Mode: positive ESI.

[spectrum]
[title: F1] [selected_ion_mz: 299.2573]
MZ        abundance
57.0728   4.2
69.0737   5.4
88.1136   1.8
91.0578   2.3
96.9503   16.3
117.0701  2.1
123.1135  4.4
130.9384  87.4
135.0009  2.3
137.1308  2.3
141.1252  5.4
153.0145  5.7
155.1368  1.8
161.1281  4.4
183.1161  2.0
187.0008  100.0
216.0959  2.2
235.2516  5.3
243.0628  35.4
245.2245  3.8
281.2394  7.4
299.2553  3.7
Best ion formula, uncertain: C18H35O3+. The call may need more than this one scan. Some main peaks are unassigned, so the spectrum may be mixed. Elutes at 189 s.

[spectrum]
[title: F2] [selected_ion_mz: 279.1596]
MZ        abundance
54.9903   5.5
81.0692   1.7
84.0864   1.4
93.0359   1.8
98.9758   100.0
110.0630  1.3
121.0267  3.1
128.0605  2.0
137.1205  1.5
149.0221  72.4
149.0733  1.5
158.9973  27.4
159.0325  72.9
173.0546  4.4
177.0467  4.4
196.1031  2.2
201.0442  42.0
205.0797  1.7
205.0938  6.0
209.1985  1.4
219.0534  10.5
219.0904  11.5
Probably not a sample metabolite as such: calcium adduct ion, CaC10H27N2O4+. Elutes at 193 s.

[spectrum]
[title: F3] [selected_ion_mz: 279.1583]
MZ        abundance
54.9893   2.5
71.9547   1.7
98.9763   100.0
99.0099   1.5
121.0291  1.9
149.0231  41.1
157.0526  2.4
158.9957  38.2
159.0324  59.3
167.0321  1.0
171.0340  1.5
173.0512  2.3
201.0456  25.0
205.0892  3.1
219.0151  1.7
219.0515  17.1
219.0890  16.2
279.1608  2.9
Probably not a sample metabolite as such: calcium adduct ion, CaC10H27N2O4+. Elutes at 203 s.

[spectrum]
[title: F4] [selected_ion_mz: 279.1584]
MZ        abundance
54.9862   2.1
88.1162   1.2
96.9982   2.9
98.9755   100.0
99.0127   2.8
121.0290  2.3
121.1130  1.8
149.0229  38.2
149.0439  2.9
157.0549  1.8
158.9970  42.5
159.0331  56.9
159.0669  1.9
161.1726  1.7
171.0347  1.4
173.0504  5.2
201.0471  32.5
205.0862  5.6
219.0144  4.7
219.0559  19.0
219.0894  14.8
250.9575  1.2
Probably not a sample metabolite as such: calcium adduct ion, CaC10H27N2O4+. Elutes at 239 s.

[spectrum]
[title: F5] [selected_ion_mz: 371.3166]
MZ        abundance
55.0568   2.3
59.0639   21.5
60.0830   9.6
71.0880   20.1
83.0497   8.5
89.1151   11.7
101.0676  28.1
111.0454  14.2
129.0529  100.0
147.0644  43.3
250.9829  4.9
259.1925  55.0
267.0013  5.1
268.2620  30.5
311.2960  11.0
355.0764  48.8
Mass differences fit C2H4O2 to 311.2960. Low-mass fragments fit 83.0497 C5H7O+. No formula scored well. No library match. Elutes at 242 s.

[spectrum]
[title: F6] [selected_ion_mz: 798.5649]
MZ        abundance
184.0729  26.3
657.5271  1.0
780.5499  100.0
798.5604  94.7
Likely the lipid PC 36:4;O (C44H80NO9P, [M+H]+). This scan alone may not settle the call. Elutes at 284 s.
Fragment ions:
184.0729: C5H15NO4P+
780.5499: C44H79NO8P+ (loss of H2O)
798.5604: C44H81NO9P+ precursor

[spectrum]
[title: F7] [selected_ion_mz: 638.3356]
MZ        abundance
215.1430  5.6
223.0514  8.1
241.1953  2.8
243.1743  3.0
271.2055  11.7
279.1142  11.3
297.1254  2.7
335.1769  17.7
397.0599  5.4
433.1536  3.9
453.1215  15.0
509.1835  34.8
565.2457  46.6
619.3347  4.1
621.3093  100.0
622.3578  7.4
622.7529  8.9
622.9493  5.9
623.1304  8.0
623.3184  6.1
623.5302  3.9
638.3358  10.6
Best ion formula, uncertain: C33H54NO7P2+. Elutes at 287 s.
Chance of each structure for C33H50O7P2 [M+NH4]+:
CC(C)(C)c1ccc(OP2OCC3(CO2)COP(=O)(Oc2ccc(C(C)(C)C)cc2C(C)(C)C)OC3)c(C(C)(C)C)c1: 39%
not listed: 61%
Fragment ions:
215.1430: C15H19O+
223.0514: C11H12O3P+
271.2055: C19H27O+
397.0599: C17H19O7P2+
453.1215: C21H27O7P2+
509.1835: C25H35O7P2+
565.2457: C29H43O7P2+ (loss of C4H11N)
621.3093: C33H51O7P2+ (loss of NH3)
638.3358: C33H54NO7P2+ precursor

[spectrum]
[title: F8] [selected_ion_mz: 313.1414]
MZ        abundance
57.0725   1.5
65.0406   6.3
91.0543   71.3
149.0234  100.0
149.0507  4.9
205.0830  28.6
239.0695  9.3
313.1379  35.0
Likely Benzyl butyl phthalate, CCCCOC(=O)c1ccccc1C(=O)OCc1ccccc1 or a close isomer (C19H20O4, [M+H]+). Elutes at 298 s.
Chance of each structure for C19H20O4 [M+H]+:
Benzyl butyl phthalate, CCCCOC(=O)c1ccccc1C(=O)OCc1ccccc1: 45%
not listed: 55%
Fragment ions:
91.0543: C7H7+
149.0234: C8H5O3+
239.0695: C15H11O3+ (loss of C4H10O)

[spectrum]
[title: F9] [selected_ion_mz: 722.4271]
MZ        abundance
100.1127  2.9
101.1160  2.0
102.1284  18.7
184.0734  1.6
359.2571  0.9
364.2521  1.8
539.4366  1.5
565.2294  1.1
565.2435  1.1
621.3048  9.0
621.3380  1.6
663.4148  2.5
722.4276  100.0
Low-mass fragments fit 102.1284 C6H16N+, 100.1127 C6H14N+. No formula scored well. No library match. Elutes at 300 s.

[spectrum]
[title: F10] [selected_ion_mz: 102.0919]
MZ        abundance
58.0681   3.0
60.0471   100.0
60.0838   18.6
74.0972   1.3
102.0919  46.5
Best ion formula, uncertain: C5H12NO+. Some main peaks are unassigned, so the spectrum may be mixed. Elutes at 313 s.

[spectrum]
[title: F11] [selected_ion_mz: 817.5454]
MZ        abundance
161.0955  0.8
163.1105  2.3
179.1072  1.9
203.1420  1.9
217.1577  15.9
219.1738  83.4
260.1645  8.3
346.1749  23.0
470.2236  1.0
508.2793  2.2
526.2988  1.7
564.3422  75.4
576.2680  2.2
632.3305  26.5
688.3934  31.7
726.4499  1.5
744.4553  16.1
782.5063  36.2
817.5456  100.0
Ion C48H73N4O7+, likely [M+NH4]+ of C48H69N3O7; structure open. Class: Benzene and substituted derivatives. Elutes at 322 s.
Chance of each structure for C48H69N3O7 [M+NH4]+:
CC(C)(C)c1cc(Cn2c(=O)n(Cc3cc(C(C)(C)C)c(O)c(C(C)(C)C)c3)c(=O)n(C(O)c3cc(C(C)(C)C)c(O)c(C(C)(C)C)c3)c2=O)cc(C(C)(C)C)c1O (in silico): 12%
CC(C)(C)c1cc(Cn2c(=O)n(Cc3cc(C(C)(C)C)c(O)c(C(C)(C)C)c3)c(=O)n(Cc3cc(C(C)(C)C)c(O)c(C(C)(C)CO)c3)c2=O)cc(C(C)(C)C)c1O (in silico): 4%
not listed: 84%
Fragment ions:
219.1738: C15H23O+
260.1645: C16H22NO2+
346.1749: C18H24N3O4+
564.3422: C33H46N3O5+
632.3305: C36H46N3O7+
688.3934: C40H54N3O7+
744.4553: C44H62N3O7+ (loss of C4H11N)
782.5063: C48H68N3O6+ (loss of H2O + NH3)
817.5456: C48H73N4O7+ precursor

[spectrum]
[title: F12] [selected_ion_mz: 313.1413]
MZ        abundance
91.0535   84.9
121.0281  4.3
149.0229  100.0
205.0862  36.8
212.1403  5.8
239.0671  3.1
Likely Benzyl butyl phthalate, CCCCOC(=O)c1ccccc1C(=O)OCc1ccccc1 or a close isomer (C19H20O4, [M+H]+). Elutes at 326 s.
Chance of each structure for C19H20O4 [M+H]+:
Benzyl butyl phthalate, CCCCOC(=O)c1ccccc1C(=O)OCc1ccccc1: 45%
not listed: 55%
Fragment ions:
91.0535: C7H7+
121.0281: C7H5O2+
149.0229: C8H5O3+
205.0862: C12H13O3+

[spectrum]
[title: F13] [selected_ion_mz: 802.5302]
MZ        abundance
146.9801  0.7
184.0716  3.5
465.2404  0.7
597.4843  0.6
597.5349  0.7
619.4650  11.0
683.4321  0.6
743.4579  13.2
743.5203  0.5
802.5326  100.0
Best ion formula, uncertain: C44H78NNaO8P+. Elutes at 330 s.

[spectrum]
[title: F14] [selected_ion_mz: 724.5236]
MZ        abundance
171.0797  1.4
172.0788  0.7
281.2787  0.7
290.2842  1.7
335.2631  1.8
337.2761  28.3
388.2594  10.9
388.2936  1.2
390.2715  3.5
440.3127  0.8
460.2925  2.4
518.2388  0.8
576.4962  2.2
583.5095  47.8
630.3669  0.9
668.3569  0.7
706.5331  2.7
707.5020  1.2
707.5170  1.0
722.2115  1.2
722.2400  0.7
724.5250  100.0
Ion C41H75NO7P+, likely [M+H]+ of C41H74NO7P; structure open. This scan alone may not settle the call. Elutes at 382 s.
Fragment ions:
388.2594: C20H39NO4P+
583.5095: C39H67O3+
724.5250: C41H75NO7P+ precursor

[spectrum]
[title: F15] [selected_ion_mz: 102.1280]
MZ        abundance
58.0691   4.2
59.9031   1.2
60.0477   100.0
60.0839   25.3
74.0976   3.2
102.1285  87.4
Best ion formula, uncertain: C6H16N+. Some main peaks are unassigned, so the spectrum may be mixed. Elutes at 443 s.

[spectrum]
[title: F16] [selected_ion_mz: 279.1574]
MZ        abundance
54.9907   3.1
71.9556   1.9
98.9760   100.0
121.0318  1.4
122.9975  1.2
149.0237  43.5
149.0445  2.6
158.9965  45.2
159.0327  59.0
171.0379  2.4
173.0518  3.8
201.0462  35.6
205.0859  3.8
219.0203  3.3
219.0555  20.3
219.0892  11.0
Probably not a sample metabolite as such: calcium adduct ion, CaC10H27N2O4+. Elutes at 455 s.

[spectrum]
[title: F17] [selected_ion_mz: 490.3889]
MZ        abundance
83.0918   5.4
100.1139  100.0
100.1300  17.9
Ion formula C30H52NO4+; adduct and structure open. This scan alone may not settle the call. Elutes at 456 s.

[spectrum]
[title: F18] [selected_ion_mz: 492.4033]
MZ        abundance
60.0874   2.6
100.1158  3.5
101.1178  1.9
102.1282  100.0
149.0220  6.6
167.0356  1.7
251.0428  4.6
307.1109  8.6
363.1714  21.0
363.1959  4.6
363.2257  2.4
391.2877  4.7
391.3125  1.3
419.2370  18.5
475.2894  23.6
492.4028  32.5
Best ion formula, uncertain: C30H54NO4+. The call may need more than this one scan. Elutes at 483 s.

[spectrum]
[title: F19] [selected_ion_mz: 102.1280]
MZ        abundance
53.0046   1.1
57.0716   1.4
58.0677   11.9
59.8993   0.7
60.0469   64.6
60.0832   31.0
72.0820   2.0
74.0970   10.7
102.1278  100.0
Ion C6H16N+, likely [M+H]+ of C6H15N; structure open. Elutes at 677 s.

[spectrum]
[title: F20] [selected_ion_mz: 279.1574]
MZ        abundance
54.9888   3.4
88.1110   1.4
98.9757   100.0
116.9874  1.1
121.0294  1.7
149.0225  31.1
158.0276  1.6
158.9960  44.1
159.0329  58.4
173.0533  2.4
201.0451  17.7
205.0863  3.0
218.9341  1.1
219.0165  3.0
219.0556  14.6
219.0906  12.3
Probably not a sample metabolite as such: calcium adduct ion, CaC10H27N2O4+. Elutes at 679 s.

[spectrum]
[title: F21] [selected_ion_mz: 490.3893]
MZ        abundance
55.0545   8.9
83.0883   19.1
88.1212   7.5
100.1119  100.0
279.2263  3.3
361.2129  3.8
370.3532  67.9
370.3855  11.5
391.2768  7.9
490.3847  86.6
Low-mass fragments fit 100.1119 C6H14N+, 55.0545 C4H7+. No formula scored well. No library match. Elutes at 680 s.

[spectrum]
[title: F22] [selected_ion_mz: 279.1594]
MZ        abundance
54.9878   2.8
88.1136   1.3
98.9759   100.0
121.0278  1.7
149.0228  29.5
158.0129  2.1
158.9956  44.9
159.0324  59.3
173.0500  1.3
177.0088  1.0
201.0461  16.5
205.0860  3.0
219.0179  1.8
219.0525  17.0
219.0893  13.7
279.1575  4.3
Probably not a sample metabolite as such: calcium adduct ion, CaC10H27N2O4+. Elutes at 690 s.

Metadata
Species named by the depositors: Homo sapiens
Study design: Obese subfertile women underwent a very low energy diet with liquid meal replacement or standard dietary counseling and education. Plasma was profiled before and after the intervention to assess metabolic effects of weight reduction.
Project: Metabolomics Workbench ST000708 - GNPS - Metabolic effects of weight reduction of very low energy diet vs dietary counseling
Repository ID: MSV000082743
